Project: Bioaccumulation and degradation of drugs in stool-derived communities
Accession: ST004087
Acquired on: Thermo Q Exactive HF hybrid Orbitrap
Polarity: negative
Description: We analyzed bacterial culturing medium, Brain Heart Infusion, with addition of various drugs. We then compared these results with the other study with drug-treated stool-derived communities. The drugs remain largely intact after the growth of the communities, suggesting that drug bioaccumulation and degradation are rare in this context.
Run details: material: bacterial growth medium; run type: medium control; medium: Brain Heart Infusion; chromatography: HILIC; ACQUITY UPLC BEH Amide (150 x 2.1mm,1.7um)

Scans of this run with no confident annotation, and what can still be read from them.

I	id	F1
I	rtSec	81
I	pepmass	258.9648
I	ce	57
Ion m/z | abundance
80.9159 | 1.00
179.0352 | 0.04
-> Reads as inorganic or metal-containing ion. (p = 0.65)

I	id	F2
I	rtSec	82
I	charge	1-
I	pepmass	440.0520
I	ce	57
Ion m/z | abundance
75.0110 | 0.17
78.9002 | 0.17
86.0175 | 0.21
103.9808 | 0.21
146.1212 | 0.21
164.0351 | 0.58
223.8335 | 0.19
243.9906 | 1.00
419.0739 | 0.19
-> Formula candidates: C14H20NO11P2- 0.36; C13H19N3O10PS- 0.15. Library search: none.

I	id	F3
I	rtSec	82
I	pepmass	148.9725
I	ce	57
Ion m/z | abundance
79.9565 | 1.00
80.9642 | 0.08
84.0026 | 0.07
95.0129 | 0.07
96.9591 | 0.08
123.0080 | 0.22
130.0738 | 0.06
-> Reads as inorganic or metal-containing ion. (p = 0.80) The spectrum may be mixed.

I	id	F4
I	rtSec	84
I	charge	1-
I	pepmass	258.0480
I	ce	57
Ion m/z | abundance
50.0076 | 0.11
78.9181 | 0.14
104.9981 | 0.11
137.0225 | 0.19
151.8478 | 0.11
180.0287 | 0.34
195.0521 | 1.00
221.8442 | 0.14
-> Formula: undetermined. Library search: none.

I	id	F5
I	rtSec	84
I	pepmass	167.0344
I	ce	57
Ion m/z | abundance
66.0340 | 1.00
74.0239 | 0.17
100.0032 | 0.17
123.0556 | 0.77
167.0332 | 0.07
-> Tentative composition C8H7O4-. Much of the strong signal is not assigned to this ion. The spectrum may be mixed.

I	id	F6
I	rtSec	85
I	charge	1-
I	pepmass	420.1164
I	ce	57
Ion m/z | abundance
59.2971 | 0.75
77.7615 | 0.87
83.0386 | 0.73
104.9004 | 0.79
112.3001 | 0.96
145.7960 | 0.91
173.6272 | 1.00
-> Tentative composition C17H23BrN7O-. A better scan would help confirm this. Much of the strong signal is not assigned to this ion.

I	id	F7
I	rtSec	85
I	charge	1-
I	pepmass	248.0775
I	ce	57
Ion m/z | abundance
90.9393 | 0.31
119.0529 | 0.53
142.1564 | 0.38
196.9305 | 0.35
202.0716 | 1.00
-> Tentative composition C9H14NO7-. Another ion of the same compound would help confirm this. Much of the strong signal is not assigned to this ion.

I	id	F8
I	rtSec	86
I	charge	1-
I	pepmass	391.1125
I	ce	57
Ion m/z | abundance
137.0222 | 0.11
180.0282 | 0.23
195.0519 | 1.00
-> Possibly a dimer of the ion at 195.0519. Formula candidates: C18H19N2O8- 0.18. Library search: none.

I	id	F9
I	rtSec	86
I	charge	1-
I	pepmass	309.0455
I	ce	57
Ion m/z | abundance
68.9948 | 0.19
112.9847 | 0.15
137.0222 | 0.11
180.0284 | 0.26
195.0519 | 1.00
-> Composition C9H8F3N4O5-; not identified further. Another ion of the same compound would help confirm this.

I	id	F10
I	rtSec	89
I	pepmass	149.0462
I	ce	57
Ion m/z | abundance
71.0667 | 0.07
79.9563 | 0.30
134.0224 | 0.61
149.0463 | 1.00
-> Tentative composition C6H5N4O-. (p = 0.87)

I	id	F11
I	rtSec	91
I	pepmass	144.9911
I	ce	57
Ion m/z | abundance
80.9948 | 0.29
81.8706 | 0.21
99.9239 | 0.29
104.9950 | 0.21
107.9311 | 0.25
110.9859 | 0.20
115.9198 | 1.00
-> Tentative composition C3HF4O2-. A better scan would help confirm this. Much of the strong signal is not assigned to this ion. The spectrum may be mixed.

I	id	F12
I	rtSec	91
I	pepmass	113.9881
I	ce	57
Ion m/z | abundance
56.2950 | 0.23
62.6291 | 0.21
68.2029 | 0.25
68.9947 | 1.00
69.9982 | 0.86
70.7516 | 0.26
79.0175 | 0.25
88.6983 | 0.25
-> Composition C2F3O2-; not identified further. What was isolated is the M+1 isotope of that ion.

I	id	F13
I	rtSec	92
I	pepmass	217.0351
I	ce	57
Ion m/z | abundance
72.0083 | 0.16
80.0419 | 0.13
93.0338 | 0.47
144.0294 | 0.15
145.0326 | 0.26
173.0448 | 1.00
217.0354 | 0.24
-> Tentative composition C7H6N4NaO3-. Another ion of the same compound would help confirm this. (p = 0.89).
Fragment ions: 217.0354 C7H6N4NaO3- (precursor); 173.0448 C6H6N4NaO- (loss of CO2); 72.0083 C2H2NO2-

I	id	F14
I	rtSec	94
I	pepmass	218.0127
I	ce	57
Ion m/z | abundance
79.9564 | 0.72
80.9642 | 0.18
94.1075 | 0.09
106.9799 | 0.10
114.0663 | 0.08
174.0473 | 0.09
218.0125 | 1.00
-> Ion C7H8NO5S-, likely [M-H]- of C7H9NO5S; structure open. (p = 0.88).
Fragment ions: 218.0125 C7H8NO5S- (precursor); 106.9799 C2H3O3S-; 80.9642 HO3S-
Candidates for C7H9NO5S [M-H]-, with the chance of each: 6-methyl-1-nitrocyclohexa-2,4-diene-1-sulfonic acid, CC1C=CC=CC1([N+](=O)[O-])S(=O)(=O)O 0.08; O=C(NCCS(=O)(=O)O)c1ccco1 (in silico) 0.06; 4-methyl-1-nitrocyclohexa-2,4-diene-1-sulfonic acid, CC1=CCC([N+](=O)[O-])(S(=O)(=O)O)C=C1 0.04; not listed 0.82

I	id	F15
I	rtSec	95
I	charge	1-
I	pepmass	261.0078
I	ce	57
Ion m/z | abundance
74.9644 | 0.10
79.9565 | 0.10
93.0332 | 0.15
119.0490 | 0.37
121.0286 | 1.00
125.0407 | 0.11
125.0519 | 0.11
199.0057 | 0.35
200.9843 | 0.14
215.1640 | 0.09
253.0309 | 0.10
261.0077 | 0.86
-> Losses from the precursor: C2H4O2 to 200.9843. Formula candidates: C9H9O7S- 0.55. The first would be C9H10O7S as [M-H]-. Assuming C9H9O7S-: fragment formulas: 200.9843 C7H5O5S-, 199.0057 C8H7O4S-, 121.0286 C7H5O2-, 119.0490 C8H7O-, 93.0332 C6H5O-. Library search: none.

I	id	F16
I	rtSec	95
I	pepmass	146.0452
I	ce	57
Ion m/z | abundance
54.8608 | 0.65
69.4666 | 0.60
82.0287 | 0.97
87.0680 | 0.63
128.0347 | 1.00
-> Composition C5H8NO4-; not identified further. (p = 0.95).
Fragment ions: 128.0347 C5H6NO3- (loss of H2O); 82.0287 C4H4NO- (loss of CH2O2 + H2O)
Candidates for C5H9NO4 [M-H]-, with the chance of each: O=C(O)C1NCC(O)C1O 0.22; glutamic acid, NC(CCC(=O)O)C(=O)O 0.10; 4,5-dihydroxypyrrolidine-2-carboxylic acid, O=C(O)C1CC(O)C(O)N1 0.06; NC(=O)C(=O)CC(O)CO (in silico) 0.03; not listed 0.59

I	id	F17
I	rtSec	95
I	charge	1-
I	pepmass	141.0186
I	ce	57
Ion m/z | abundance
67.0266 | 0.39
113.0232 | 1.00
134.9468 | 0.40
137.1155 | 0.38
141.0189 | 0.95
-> Composition C6H5O4-; not identified further.

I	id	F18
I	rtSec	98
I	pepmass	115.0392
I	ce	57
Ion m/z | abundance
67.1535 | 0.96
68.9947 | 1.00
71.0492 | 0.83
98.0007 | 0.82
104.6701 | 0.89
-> Ion C5H7O3-, likely [M-H]- of C5H8O3; structure open. Much of the strong signal is not assigned to this ion.

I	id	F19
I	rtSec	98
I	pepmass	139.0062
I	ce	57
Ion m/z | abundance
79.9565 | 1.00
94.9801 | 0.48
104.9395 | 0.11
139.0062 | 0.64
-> Ion C3H7O4S-, likely [M-H]- of C3H8O4S; structure open. (p = 0.84).
Fragment ions: 139.0062 C3H7O4S- (precursor); 94.9801 CH3O3S- (loss of C2H4O)
Candidates for C3H8O4S [M-H]-, with the chance of each: 2-hydroxypropane-1-sulfonic acid, CC(O)CS(=O)(=O)O 0.33; 3-hydroxypropane-1-sulfonic acid, O=S(=O)(O)CCCO 0.10; not listed 0.57

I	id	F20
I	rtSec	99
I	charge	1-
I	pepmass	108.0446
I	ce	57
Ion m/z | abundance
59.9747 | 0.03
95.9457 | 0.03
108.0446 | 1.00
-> Composition C6H6NO-; not identified further. May be an in-source fragment.

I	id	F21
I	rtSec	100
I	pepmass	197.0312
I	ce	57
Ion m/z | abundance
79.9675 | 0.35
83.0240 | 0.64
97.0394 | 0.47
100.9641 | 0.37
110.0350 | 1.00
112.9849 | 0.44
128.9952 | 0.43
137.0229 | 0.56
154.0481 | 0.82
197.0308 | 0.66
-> Tentative composition C6H5N4O4-. (p = 0.50) The spectrum may be mixed.
Fragment ions: 197.0308 C6H5N4O4- (precursor); 110.0350 C4H4N3O- (loss of C2HNO3); 97.0394 C4H5N2O- (loss of C2N2O3); 83.0240 C3H3N2O-

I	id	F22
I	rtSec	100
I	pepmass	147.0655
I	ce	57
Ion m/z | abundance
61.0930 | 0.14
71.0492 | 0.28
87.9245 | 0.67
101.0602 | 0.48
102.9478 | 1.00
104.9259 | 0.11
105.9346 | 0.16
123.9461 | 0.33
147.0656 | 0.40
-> Composition C6H11O4-; not identified further. Much of the strong signal is not assigned to this ion. The spectrum may be mixed.

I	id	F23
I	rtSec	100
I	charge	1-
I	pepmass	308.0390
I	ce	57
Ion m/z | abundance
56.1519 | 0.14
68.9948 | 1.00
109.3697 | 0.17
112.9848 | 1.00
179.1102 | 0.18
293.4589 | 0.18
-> Tentative composition C11H11NNaO8-. Another ion of the same compound would help confirm this. (p = 0.84).
Fragment ions: 112.9848 C2H2NaO4-; 68.9948 CH2NaO2-

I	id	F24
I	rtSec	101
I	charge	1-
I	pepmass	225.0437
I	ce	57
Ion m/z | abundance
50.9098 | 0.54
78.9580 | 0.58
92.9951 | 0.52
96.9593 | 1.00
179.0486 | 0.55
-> Reads as inorganic or metal-containing ion. (p = 0.65)

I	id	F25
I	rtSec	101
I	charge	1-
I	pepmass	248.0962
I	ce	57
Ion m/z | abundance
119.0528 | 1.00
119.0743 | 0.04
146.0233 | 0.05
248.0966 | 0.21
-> Losses from the precursor: C5H7NO3 to 119.0528. Formula candidates: C10H18NO4S- 0.47. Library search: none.

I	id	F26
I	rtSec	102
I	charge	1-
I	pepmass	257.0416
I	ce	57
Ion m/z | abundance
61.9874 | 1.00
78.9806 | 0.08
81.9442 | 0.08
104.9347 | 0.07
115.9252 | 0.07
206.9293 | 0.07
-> Reads as inorganic or metal-containing ion. (p = 0.65)

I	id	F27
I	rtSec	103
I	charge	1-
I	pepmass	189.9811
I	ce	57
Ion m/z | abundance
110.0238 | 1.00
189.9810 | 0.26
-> Ion C5H4NO5S-, likely [M-H]- of C5H5NO5S; structure open. (p = 0.80).
Fragment ions: 189.9810 C5H4NO5S- (precursor); 110.0238 C5H4NO2- (loss of SO3)

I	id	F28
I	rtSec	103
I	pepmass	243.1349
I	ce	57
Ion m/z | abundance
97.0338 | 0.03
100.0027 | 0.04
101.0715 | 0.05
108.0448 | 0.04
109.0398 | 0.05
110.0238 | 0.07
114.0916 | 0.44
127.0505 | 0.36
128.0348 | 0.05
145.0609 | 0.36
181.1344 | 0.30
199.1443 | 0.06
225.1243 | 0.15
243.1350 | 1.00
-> Tentatively isocaproylglutamine, CC(C)CCC(=O)NC(CCC(N)=O)C(=O)O or a related isomer (C11H20N2O4, [M-H]-). Class: Carboxylic acids and derivatives. (p = 0.52).
Fragment ions: 243.1350 C11H19N2O4- (precursor); 225.1243 C11H17N2O3- (loss of H2O); 199.1443 C10H19N2O2- (loss of CO2); 181.1344 C10H17N2O- (loss of CH2O3); 145.0609 C5H9N2O3- (loss of C6H10O); 128.0348 C5H6NO3-; 127.0505 C5H7N2O2-; 114.0916 C6H12NO-; 110.0238 C5H4NO2-; 109.0398 C5H5N2O-; 108.0448 C6H6NO-; 101.0715 C4H9N2O-; 100.0027 C3H2NO3-
Candidates for C11H20N2O4 [M-H]-, with the chance of each: hexanoylglutamine, CCCCCC(=O)NC(CCC(N)=O)C(=O)O 0.30; isocaproylglutamine, CC(C)CCC(=O)NC(CCC(N)=O)C(=O)O 0.27; not listed 0.43

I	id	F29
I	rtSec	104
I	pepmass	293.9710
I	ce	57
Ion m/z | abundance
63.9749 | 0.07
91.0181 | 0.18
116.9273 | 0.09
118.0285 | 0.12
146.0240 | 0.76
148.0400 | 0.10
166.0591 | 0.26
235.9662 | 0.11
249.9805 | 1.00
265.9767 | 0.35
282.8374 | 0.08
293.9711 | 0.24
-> Losses from the precursor: CO to 265.9767, CO2 to 249.9805. Formula: undetermined. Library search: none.
